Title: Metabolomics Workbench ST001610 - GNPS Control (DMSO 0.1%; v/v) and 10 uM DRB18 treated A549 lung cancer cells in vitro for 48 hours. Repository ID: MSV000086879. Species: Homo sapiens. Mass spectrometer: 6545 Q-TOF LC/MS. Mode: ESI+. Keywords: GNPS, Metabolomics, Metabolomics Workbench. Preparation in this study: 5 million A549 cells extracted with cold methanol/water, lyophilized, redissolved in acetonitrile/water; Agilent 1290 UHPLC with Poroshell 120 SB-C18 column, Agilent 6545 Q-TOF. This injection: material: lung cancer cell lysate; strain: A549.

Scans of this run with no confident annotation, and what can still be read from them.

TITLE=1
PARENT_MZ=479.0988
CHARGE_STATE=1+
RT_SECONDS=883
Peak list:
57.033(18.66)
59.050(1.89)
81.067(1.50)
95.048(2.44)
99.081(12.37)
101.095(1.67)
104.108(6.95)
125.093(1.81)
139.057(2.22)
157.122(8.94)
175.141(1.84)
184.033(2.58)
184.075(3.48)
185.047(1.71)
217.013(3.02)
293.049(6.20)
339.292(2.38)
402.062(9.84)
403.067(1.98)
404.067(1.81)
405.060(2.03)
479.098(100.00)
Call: Low-mass fragments fit 99.081 C6H11O+, 59.050 C3H7O+, 57.033 C3H5O+. No confident formula. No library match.

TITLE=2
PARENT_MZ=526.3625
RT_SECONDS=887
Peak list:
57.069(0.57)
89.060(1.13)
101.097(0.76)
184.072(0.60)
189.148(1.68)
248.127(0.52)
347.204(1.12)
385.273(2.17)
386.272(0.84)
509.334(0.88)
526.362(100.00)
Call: Ion formula C25H52NO10+; adduct and structure open. This scan alone may not settle the call. (p = 0.94).
Assigned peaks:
m/z 526.362 C25H52NO10+ (precursor)
m/z 509.334 C25H49O10+
m/z 248.127 C14H18NO3+
m/z 189.148 C10H21O3+
m/z 184.072 C9H12O4+•
m/z 101.097 C6H13O+
m/z 89.060 C4H9O2+
m/z 57.069 C4H9+

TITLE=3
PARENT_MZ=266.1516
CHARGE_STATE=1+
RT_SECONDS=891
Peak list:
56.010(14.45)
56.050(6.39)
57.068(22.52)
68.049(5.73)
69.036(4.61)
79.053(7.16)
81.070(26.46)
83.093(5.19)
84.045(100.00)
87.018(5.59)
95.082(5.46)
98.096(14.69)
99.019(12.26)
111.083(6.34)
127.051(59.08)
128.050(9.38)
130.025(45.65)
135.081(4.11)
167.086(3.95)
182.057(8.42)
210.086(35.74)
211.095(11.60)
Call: C13H20N3O3+; most likely C13H19N3O3 as [M+H]+. No structure assigned. (p = 0.73).
Assigned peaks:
m/z 211.095 C9H13N3O3+•
m/z 210.086 C9H12N3O3+
m/z 182.057 C7H8N3O3+
m/z 135.081 C9H11O+
m/z 130.025 C3H4N3O3+
m/z 128.050 C9H6N+
m/z 127.051 C5H7N2O2+
m/z 99.019 C3H3N2O2+
m/z 98.096 C6H12N+
m/z 87.018 C2H3N2O2+
m/z 84.045 C4H6NO+
m/z 81.070 C6H9+
m/z 79.053 C6H7+
m/z 68.049 C4H6N+
m/z 56.050 C3H6N+
Chance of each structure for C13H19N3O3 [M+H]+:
C=CCn1c(=O)n(CC=C)c(=O)n(C(C)(C)C)c1=O (in silico) 0.10
1-butyl-3,5-bis(prop-2-enyl)-1,3,5-triazinane-2,4,6-trione, C=CCn1c(=O)n(CC=C)c(=O)n(CCCC)c1=O 0.04
none of these 0.86
